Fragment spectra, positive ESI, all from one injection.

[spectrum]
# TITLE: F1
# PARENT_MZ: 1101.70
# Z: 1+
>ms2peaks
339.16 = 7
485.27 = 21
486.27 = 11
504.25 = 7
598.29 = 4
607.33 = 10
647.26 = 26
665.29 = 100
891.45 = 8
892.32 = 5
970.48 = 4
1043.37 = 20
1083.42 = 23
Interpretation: Tentatively Aureobasidin A, CCC(C)C1NC(=O)C2CCCN2C(=O)C(Cc2ccccc2)N(C)C(=O)C(Cc2ccccc2)NC(=O)C(C(C)C)N(C)C(=O)C(C(C)CC)OC(=O)C(C(C)(C)O)N(C)C(=O)C(CC(C)C)NC(=O)C(C(C)C)N(C)C1=O or a related isomer (C60H92N8O11, [M+H]+). A better scan would help confirm this. RT 47.4 min. Collision energy 35.
Structure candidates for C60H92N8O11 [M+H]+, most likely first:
Aureobasidin A, CCC(C)C1NC(=O)C2CCCN2C(=O)C(Cc2ccccc2)N(C)C(=O)C(Cc2ccccc2)NC(=O)C(C(C)C)N(C)C(=O)C(C(C)CC)OC(=O)C(C(C)(C)O)N(C)C(=O)C(CC(C)C)NC(=O)C(C(C)C)N(C)C1=O (52%)
CCC(C)C1OC(=O)C(C(C)(C)O)N(C)C(=O)C(CC(C)C)NC(=O)C(C(C)C)N(C)C(=O)C(CC(C)C)NC(=O)C2CCCN2C(=O)C(Cc2ccccc2)N(C)C(=O)C(Cc2ccccc2)NC(=O)C(C(C)C)N(C)C1=O (5%)
CCC(C)C1NC(=O)C2CCCN2C(=O)C(Cc2ccccc2)N(C)C(=O)C(Cc2ccccc2)NC(=O)C(C(C)C)N(C)C(=O)C(C(C)CC)OC(=O)C(C(O)CC)N(C)C(=O)C(CC(C)C)NC(=O)C(C(C)C)N(C)C1=O (4%)
other (39%)

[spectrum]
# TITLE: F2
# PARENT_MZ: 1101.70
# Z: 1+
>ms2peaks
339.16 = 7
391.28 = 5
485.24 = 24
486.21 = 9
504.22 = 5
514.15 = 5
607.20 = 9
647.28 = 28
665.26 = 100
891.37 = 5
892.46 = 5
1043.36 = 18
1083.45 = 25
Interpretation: Tentatively Aureobasidin A, CCC(C)C1NC(=O)C2CCCN2C(=O)C(Cc2ccccc2)N(C)C(=O)C(Cc2ccccc2)NC(=O)C(C(C)C)N(C)C(=O)C(C(C)CC)OC(=O)C(C(C)(C)O)N(C)C(=O)C(CC(C)C)NC(=O)C(C(C)C)N(C)C1=O or a related isomer (C60H92N8O11, [M+H]+). A better scan would help confirm this. RT 47.4 min. Collision energy 35.
Structure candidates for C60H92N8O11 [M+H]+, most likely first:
Aureobasidin A, CCC(C)C1NC(=O)C2CCCN2C(=O)C(Cc2ccccc2)N(C)C(=O)C(Cc2ccccc2)NC(=O)C(C(C)C)N(C)C(=O)C(C(C)CC)OC(=O)C(C(C)(C)O)N(C)C(=O)C(CC(C)C)NC(=O)C(C(C)C)N(C)C1=O (52%)
CCC(C)C1OC(=O)C(C(C)(C)O)N(C)C(=O)C(CC(C)C)NC(=O)C(C(C)C)N(C)C(=O)C(CC(C)C)NC(=O)C2CCCN2C(=O)C(Cc2ccccc2)N(C)C(=O)C(Cc2ccccc2)NC(=O)C(C(C)C)N(C)C1=O (5%)
CCC(C)C1NC(=O)C2CCCN2C(=O)C(Cc2ccccc2)N(C)C(=O)C(Cc2ccccc2)NC(=O)C(C(C)C)N(C)C(=O)C(C(C)CC)OC(=O)C(C(O)CC)N(C)C(=O)C(CC(C)C)NC(=O)C(C(C)C)N(C)C1=O (4%)
other (39%)

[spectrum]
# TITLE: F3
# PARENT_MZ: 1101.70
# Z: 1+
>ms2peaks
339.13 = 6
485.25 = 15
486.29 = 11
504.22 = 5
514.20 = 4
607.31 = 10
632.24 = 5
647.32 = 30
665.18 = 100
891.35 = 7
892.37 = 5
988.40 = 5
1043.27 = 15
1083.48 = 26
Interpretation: Best ion formula, uncertain: C60H93N8O11+. A better scan would help confirm this. RT 47.5 min. Collision energy 35.

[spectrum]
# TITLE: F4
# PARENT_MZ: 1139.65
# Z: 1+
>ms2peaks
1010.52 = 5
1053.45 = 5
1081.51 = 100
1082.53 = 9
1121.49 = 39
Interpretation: Best ion formula, uncertain: C60H92KN8O11+. This ion alone may not settle the call. RT 47.2 min. Collision energy 35.

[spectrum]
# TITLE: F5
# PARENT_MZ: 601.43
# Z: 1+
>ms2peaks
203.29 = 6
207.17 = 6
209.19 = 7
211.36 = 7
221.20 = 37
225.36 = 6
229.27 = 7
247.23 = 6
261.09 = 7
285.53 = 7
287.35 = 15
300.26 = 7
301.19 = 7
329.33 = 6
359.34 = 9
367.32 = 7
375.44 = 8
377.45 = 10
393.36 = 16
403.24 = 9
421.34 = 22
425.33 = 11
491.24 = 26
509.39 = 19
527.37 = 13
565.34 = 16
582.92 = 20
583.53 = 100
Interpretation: Best ion formula, uncertain: C40H57O4+. The call may need more than this one scan. RT 47.0 min. Collision energy 35.

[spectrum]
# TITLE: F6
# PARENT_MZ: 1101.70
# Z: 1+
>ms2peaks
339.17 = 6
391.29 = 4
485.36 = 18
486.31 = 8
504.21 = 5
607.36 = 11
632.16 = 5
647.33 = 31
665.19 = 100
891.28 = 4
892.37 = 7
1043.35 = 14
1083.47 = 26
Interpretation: Tentatively Aureobasidin A, CCC(C)C1NC(=O)C2CCCN2C(=O)C(Cc2ccccc2)N(C)C(=O)C(Cc2ccccc2)NC(=O)C(C(C)C)N(C)C(=O)C(C(C)CC)OC(=O)C(C(C)(C)O)N(C)C(=O)C(CC(C)C)NC(=O)C(C(C)C)N(C)C1=O or a related isomer (C60H92N8O11, [M+H]+). A better scan would help confirm this. RT 47.5 min. Collision energy 35.
Structure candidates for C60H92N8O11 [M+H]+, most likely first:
Aureobasidin A, CCC(C)C1NC(=O)C2CCCN2C(=O)C(Cc2ccccc2)N(C)C(=O)C(Cc2ccccc2)NC(=O)C(C(C)C)N(C)C(=O)C(C(C)CC)OC(=O)C(C(C)(C)O)N(C)C(=O)C(CC(C)C)NC(=O)C(C(C)C)N(C)C1=O (52%)
CCC(C)C1OC(=O)C(C(C)(C)O)N(C)C(=O)C(CC(C)C)NC(=O)C(C(C)C)N(C)C(=O)C(CC(C)C)NC(=O)C2CCCN2C(=O)C(Cc2ccccc2)N(C)C(=O)C(Cc2ccccc2)NC(=O)C(C(C)C)N(C)C1=O (5%)
CCC(C)C1NC(=O)C2CCCN2C(=O)C(Cc2ccccc2)N(C)C(=O)C(Cc2ccccc2)NC(=O)C(C(C)C)N(C)C(=O)C(C(C)CC)OC(=O)C(C(O)CC)N(C)C(=O)C(CC(C)C)NC(=O)C(C(C)C)N(C)C1=O (4%)
other (39%)

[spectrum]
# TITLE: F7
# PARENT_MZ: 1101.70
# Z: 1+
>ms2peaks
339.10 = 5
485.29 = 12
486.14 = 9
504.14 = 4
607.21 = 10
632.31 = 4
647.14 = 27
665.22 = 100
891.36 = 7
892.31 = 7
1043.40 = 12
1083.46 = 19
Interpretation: Tentatively Aureobasidin A, CCC(C)C1NC(=O)C2CCCN2C(=O)C(Cc2ccccc2)N(C)C(=O)C(Cc2ccccc2)NC(=O)C(C(C)C)N(C)C(=O)C(C(C)CC)OC(=O)C(C(C)(C)O)N(C)C(=O)C(CC(C)C)NC(=O)C(C(C)C)N(C)C1=O or a related isomer (C60H92N8O11, [M+H]+). A better scan would help confirm this. RT 47.3 min. Collision energy 35.
Structure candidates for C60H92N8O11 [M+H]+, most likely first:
Aureobasidin A, CCC(C)C1NC(=O)C2CCCN2C(=O)C(Cc2ccccc2)N(C)C(=O)C(Cc2ccccc2)NC(=O)C(C(C)C)N(C)C(=O)C(C(C)CC)OC(=O)C(C(C)(C)O)N(C)C(=O)C(CC(C)C)NC(=O)C(C(C)C)N(C)C1=O (52%)
CCC(C)C1OC(=O)C(C(C)(C)O)N(C)C(=O)C(CC(C)C)NC(=O)C(C(C)C)N(C)C(=O)C(CC(C)C)NC(=O)C2CCCN2C(=O)C(Cc2ccccc2)N(C)C(=O)C(Cc2ccccc2)NC(=O)C(C(C)C)N(C)C1=O (5%)
CCC(C)C1NC(=O)C2CCCN2C(=O)C(Cc2ccccc2)N(C)C(=O)C(Cc2ccccc2)NC(=O)C(C(C)C)N(C)C(=O)C(C(C)CC)OC(=O)C(C(O)CC)N(C)C(=O)C(CC(C)C)NC(=O)C(C(C)C)N(C)C1=O (4%)
other (39%)

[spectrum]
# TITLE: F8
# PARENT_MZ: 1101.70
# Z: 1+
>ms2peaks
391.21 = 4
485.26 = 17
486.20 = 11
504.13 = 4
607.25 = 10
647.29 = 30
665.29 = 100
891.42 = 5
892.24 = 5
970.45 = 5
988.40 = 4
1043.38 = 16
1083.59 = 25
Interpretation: Tentatively Aureobasidin A, CCC(C)C1NC(=O)C2CCCN2C(=O)C(Cc2ccccc2)N(C)C(=O)C(Cc2ccccc2)NC(=O)C(C(C)C)N(C)C(=O)C(C(C)CC)OC(=O)C(C(C)(C)O)N(C)C(=O)C(CC(C)C)NC(=O)C(C(C)C)N(C)C1=O or a related isomer (C60H92N8O11, [M+H]+). A better scan would help confirm this. RT 47.3 min. Collision energy 35.
Structure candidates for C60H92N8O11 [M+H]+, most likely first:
Aureobasidin A, CCC(C)C1NC(=O)C2CCCN2C(=O)C(Cc2ccccc2)N(C)C(=O)C(Cc2ccccc2)NC(=O)C(C(C)C)N(C)C(=O)C(C(C)CC)OC(=O)C(C(C)(C)O)N(C)C(=O)C(CC(C)C)NC(=O)C(C(C)C)N(C)C1=O (52%)
CCC(C)C1OC(=O)C(C(C)(C)O)N(C)C(=O)C(CC(C)C)NC(=O)C(C(C)C)N(C)C(=O)C(CC(C)C)NC(=O)C2CCCN2C(=O)C(Cc2ccccc2)N(C)C(=O)C(Cc2ccccc2)NC(=O)C(C(C)C)N(C)C1=O (5%)
CCC(C)C1NC(=O)C2CCCN2C(=O)C(Cc2ccccc2)N(C)C(=O)C(Cc2ccccc2)NC(=O)C(C(C)C)N(C)C(=O)C(C(C)CC)OC(=O)C(C(O)CC)N(C)C(=O)C(CC(C)C)NC(=O)C(C(C)C)N(C)C1=O (4%)
other (39%)

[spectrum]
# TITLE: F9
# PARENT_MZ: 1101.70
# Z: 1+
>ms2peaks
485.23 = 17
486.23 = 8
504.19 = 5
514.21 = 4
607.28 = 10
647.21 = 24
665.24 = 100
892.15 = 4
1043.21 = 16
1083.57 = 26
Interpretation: Tentatively Aureobasidin A, CCC(C)C1NC(=O)C2CCCN2C(=O)C(Cc2ccccc2)N(C)C(=O)C(Cc2ccccc2)NC(=O)C(C(C)C)N(C)C(=O)C(C(C)CC)OC(=O)C(C(C)(C)O)N(C)C(=O)C(CC(C)C)NC(=O)C(C(C)C)N(C)C1=O or a related isomer (C60H92N8O11, [M+H]+). A better scan would help confirm this. RT 47.4 min. Collision energy 35.
Structure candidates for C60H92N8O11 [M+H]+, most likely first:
Aureobasidin A, CCC(C)C1NC(=O)C2CCCN2C(=O)C(Cc2ccccc2)N(C)C(=O)C(Cc2ccccc2)NC(=O)C(C(C)C)N(C)C(=O)C(C(C)CC)OC(=O)C(C(C)(C)O)N(C)C(=O)C(CC(C)C)NC(=O)C(C(C)C)N(C)C1=O (52%)
CCC(C)C1OC(=O)C(C(C)(C)O)N(C)C(=O)C(CC(C)C)NC(=O)C(C(C)C)N(C)C(=O)C(CC(C)C)NC(=O)C2CCCN2C(=O)C(Cc2ccccc2)N(C)C(=O)C(Cc2ccccc2)NC(=O)C(C(C)C)N(C)C1=O (5%)
CCC(C)C1NC(=O)C2CCCN2C(=O)C(Cc2ccccc2)N(C)C(=O)C(Cc2ccccc2)NC(=O)C(C(C)C)N(C)C(=O)C(C(C)CC)OC(=O)C(C(O)CC)N(C)C(=O)C(CC(C)C)NC(=O)C(C(C)C)N(C)C1=O (4%)
other (39%)

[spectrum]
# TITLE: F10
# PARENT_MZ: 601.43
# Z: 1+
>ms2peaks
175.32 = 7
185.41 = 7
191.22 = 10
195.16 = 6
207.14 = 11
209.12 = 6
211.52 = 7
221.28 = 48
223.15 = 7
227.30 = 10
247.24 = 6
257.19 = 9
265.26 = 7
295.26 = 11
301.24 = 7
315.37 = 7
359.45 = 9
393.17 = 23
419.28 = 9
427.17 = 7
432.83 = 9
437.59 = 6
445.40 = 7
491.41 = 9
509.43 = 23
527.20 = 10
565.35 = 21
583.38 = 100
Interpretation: Best ion formula, uncertain: C40H57O4+. The call may need more than this one scan. RT 47.1 min. Collision energy 35.

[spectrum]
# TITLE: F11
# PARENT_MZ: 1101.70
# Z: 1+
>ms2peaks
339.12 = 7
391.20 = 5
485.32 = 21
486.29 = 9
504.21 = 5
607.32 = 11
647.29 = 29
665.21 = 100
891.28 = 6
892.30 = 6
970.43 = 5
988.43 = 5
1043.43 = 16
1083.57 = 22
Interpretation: Tentatively Aureobasidin A, CCC(C)C1NC(=O)C2CCCN2C(=O)C(Cc2ccccc2)N(C)C(=O)C(Cc2ccccc2)NC(=O)C(C(C)C)N(C)C(=O)C(C(C)CC)OC(=O)C(C(C)(C)O)N(C)C(=O)C(CC(C)C)NC(=O)C(C(C)C)N(C)C1=O or a related isomer (C60H92N8O11, [M+H]+). A better scan would help confirm this. RT 47.5 min. Collision energy 35.
Structure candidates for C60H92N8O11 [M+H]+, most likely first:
Aureobasidin A, CCC(C)C1NC(=O)C2CCCN2C(=O)C(Cc2ccccc2)N(C)C(=O)C(Cc2ccccc2)NC(=O)C(C(C)C)N(C)C(=O)C(C(C)CC)OC(=O)C(C(C)(C)O)N(C)C(=O)C(CC(C)C)NC(=O)C(C(C)C)N(C)C1=O (52%)
CCC(C)C1OC(=O)C(C(C)(C)O)N(C)C(=O)C(CC(C)C)NC(=O)C(C(C)C)N(C)C(=O)C(CC(C)C)NC(=O)C2CCCN2C(=O)C(Cc2ccccc2)N(C)C(=O)C(Cc2ccccc2)NC(=O)C(C(C)C)N(C)C1=O (5%)
CCC(C)C1NC(=O)C2CCCN2C(=O)C(Cc2ccccc2)N(C)C(=O)C(Cc2ccccc2)NC(=O)C(C(C)C)N(C)C(=O)C(C(C)CC)OC(=O)C(C(O)CC)N(C)C(=O)C(CC(C)C)NC(=O)C(C(C)C)N(C)C1=O (4%)
other (39%)

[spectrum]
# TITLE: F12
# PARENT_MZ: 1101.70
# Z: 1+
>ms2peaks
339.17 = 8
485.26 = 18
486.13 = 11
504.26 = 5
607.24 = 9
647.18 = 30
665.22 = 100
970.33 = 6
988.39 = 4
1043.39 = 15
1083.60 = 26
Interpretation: Tentatively Aureobasidin A, CCC(C)C1NC(=O)C2CCCN2C(=O)C(Cc2ccccc2)N(C)C(=O)C(Cc2ccccc2)NC(=O)C(C(C)C)N(C)C(=O)C(C(C)CC)OC(=O)C(C(C)(C)O)N(C)C(=O)C(CC(C)C)NC(=O)C(C(C)C)N(C)C1=O or a related isomer (C60H92N8O11, [M+H]+). A better scan would help confirm this. RT 47.5 min. Collision energy 35.
Structure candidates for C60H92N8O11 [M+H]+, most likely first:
Aureobasidin A, CCC(C)C1NC(=O)C2CCCN2C(=O)C(Cc2ccccc2)N(C)C(=O)C(Cc2ccccc2)NC(=O)C(C(C)C)N(C)C(=O)C(C(C)CC)OC(=O)C(C(C)(C)O)N(C)C(=O)C(CC(C)C)NC(=O)C(C(C)C)N(C)C1=O (52%)
CCC(C)C1OC(=O)C(C(C)(C)O)N(C)C(=O)C(CC(C)C)NC(=O)C(C(C)C)N(C)C(=O)C(CC(C)C)NC(=O)C2CCCN2C(=O)C(Cc2ccccc2)N(C)C(=O)C(Cc2ccccc2)NC(=O)C(C(C)C)N(C)C1=O (5%)
CCC(C)C1NC(=O)C2CCCN2C(=O)C(Cc2ccccc2)N(C)C(=O)C(Cc2ccccc2)NC(=O)C(C(C)C)N(C)C(=O)C(C(C)CC)OC(=O)C(C(O)CC)N(C)C(=O)C(CC(C)C)NC(=O)C(C(C)C)N(C)C1=O (4%)
other (39%)

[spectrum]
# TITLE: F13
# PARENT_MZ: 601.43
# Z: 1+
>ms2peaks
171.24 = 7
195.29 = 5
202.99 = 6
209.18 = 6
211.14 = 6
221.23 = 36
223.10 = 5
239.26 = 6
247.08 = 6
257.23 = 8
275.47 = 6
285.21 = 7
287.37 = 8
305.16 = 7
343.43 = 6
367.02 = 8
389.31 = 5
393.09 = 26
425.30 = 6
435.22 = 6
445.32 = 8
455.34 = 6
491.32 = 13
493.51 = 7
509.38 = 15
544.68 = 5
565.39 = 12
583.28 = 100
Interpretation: Best ion formula, uncertain: C40H57O4+. The call may need more than this one scan. RT 47.1 min. Collision energy 35.

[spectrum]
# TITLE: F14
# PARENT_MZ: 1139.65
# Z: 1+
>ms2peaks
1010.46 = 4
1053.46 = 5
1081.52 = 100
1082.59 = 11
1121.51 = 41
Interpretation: Best ion formula, uncertain: C60H92KN8O11+. This ion alone may not settle the call. RT 47.4 min. Collision energy 35.

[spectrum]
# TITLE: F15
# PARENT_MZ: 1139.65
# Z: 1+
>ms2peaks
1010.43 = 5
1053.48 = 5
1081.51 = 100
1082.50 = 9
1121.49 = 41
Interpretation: Best ion formula, uncertain: C60H92KN8O11+. This ion alone may not settle the call. RT 47.3 min. Collision energy 35.

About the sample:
Source given for the study: Spinacia oleracea
Mass spectrometer: LTQ-FT (Thermo Fisher Scientific)
Sample metadata: organism: Spinacia oleracea; tissue: leaf; cultivar: Kurohaminstarland; treatment: UV cut film
